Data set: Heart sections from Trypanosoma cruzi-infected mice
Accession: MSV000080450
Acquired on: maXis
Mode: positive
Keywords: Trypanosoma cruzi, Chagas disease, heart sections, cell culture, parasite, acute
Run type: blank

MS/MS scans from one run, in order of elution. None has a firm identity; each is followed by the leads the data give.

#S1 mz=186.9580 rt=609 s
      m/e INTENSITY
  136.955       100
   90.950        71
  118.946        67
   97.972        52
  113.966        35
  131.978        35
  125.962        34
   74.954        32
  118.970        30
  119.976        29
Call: Reads as inorganic or metal-containing ion.

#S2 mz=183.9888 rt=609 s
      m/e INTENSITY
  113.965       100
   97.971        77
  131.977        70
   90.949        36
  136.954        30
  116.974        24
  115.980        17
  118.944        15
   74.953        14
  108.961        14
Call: Reads as inorganic or metal-containing ion.

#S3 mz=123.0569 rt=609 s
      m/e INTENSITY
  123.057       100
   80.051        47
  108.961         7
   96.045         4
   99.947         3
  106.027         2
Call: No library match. No formula scored well. Mass differences fit HNCO to 80.051. By mass alone: 80.051 C5H6N+.
